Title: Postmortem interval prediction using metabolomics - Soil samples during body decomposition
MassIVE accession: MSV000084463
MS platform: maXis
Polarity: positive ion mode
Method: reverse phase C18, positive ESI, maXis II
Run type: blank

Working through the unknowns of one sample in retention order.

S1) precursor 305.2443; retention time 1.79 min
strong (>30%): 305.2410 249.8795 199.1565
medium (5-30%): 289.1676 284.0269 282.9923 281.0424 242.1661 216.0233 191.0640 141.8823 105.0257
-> Ion formula probably C18H34NaO2+. Another ion of the same compound would help confirm this.

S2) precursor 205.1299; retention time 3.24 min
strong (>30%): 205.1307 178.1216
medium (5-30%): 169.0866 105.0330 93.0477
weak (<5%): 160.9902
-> Ion formula probably C10H18N2NaO+. This scan alone may not settle the call.
Fragment ions: 105.0330 C7H5O+; 178.1216 C9H17NNaO+ (HCN lost); 205.1307 C10H18N2NaO+ (precursor)

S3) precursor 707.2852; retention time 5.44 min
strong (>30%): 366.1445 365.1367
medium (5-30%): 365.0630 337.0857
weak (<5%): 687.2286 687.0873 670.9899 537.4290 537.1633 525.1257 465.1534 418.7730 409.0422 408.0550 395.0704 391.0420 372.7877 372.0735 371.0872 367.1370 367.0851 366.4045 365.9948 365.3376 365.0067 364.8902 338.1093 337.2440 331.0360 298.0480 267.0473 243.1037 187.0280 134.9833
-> [2M+Na]+ of C20H22O5; best candidate, uncertain: Di(propylene glycol) dibenzoate, CC(COCC(C)OC(=O)c1ccccc1)OC(=O)c1ccccc1. Another ion of the same compound would help confirm this.

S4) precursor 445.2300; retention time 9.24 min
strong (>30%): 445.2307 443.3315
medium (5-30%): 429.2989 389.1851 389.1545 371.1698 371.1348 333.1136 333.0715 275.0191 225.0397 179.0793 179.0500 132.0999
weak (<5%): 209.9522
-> Ion formula probably C20H39NaO7P+. Another ion of the same compound would help confirm this.

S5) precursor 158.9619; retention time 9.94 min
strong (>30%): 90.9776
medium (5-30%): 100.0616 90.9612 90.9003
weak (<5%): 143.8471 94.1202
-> Likely salt cluster ion: C2H2O4Na3+. This scan alone may not settle the call.
